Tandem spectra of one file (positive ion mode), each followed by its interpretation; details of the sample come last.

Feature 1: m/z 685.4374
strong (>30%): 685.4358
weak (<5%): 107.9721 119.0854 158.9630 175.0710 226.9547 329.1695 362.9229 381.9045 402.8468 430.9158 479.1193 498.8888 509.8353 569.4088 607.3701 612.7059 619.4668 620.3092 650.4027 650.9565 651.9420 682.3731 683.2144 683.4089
Ion formula C42H63NaO4P+; adduct and structure open. Another ion of the same compound would help confirm this. RT = 723 s

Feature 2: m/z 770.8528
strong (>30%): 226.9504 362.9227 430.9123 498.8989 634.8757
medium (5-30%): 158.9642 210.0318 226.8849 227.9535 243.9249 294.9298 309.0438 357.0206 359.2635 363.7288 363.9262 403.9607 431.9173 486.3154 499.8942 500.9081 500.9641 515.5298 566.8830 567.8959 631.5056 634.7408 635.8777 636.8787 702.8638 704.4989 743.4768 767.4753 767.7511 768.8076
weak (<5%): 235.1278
Likely salt cluster ion: C11H7O18F6Na10+. RT = 743 s

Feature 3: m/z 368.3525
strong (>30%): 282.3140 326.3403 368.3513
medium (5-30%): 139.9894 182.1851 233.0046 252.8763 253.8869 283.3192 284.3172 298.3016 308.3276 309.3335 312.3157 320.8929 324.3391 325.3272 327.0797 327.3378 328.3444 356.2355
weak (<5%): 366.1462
Best ion formula, uncertain: C23H46NO2+. RT = 677 s.
Fragment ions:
  282.3140: C19H40N+ (loss of C4H6O2)
  308.3276: C21H42N+ (loss of C2H4O2)
  326.3403: C21H44NO+ (loss of C2H2O)
  368.3513: C23H46NO2+ precursor

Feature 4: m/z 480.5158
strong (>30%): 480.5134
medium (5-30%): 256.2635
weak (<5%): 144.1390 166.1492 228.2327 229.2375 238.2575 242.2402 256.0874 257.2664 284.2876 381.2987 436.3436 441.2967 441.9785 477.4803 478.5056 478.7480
C32H66NO+; most likely C32H65NO as [M+H]+. No structure assigned. RT = 716 s

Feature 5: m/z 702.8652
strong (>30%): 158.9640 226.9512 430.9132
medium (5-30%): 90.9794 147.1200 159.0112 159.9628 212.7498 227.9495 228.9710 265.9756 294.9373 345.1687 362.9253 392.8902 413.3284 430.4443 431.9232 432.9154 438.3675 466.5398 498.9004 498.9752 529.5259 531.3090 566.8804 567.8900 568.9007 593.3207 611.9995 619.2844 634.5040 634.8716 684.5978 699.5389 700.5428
Likely salt cluster ion: C10H6O16F6Na9+. RT = 733 s

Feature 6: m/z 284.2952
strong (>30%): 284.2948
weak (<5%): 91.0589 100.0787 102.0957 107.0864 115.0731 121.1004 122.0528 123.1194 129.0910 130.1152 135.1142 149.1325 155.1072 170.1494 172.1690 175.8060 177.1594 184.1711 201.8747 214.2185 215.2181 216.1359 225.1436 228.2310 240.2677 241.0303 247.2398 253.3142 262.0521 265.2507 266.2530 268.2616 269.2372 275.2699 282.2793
Best ion formula, uncertain: C18H38NO+. RT = 546 s

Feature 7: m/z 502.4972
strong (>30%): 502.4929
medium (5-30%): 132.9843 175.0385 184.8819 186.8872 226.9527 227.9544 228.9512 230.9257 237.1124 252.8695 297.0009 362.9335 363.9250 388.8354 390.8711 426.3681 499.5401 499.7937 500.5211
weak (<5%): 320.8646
Best ion formula, uncertain: C32H65NNaO+. Another ion of the same compound would help confirm this. RT = 714 s

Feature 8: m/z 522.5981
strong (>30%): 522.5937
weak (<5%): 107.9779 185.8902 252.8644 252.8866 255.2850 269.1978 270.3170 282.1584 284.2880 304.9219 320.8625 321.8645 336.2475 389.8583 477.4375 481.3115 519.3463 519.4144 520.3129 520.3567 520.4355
Best ion formula, uncertain: C36H76N+. A better scan would help confirm this. RT = 681 s

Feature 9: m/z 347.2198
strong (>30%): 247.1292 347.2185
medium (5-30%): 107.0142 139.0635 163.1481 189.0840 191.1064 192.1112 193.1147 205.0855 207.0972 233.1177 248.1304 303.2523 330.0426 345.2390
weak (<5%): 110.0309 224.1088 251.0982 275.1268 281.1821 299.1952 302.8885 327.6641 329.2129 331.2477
Best ion formula, uncertain: C19H32NaO4+. Another ion of the same compound would help confirm this. RT = 492 s

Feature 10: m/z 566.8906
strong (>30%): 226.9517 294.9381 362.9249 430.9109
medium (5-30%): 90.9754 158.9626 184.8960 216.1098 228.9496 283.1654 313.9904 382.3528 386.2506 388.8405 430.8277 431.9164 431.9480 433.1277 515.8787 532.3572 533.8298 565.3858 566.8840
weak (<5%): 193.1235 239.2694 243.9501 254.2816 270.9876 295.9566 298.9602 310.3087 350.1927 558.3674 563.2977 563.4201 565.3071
Likely inorganic or metal-containing ion. RT = 668 s

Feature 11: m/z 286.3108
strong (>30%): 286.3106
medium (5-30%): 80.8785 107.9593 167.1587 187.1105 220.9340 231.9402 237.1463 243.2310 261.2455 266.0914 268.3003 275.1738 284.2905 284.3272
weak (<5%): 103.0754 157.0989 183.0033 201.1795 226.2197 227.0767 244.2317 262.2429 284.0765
Best ion formula, uncertain: C18H40NO+. A better scan would help confirm this. RT = 510 s

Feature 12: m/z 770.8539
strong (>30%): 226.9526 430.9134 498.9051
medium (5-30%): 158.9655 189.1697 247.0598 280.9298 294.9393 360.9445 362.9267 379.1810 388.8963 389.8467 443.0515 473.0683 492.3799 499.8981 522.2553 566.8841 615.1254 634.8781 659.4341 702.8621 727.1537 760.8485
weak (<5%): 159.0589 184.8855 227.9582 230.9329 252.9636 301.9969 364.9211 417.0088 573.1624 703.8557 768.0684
Likely salt cluster ion: C11H7O18F6Na10+. RT = 711 s

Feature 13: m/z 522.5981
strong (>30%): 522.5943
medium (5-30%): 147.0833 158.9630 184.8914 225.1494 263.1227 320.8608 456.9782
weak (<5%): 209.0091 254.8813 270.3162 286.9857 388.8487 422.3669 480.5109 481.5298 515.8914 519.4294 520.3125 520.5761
Best ion formula, uncertain: C36H76N+. A better scan would help confirm this. RT = 745 s

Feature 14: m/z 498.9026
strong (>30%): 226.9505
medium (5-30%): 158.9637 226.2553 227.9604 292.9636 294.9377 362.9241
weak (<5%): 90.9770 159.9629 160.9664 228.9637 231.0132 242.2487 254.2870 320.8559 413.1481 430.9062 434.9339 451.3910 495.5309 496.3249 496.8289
Likely inorganic or metal-containing ion. RT = 703 s

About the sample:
Sample origin: Cyanobacteria
Instrument: maXis
Preparation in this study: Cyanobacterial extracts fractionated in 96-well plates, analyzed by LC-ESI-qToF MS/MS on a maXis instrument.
Method: LC-ESI-qToF MS/MS, maXis
Title: Cyanobacteria
Accession: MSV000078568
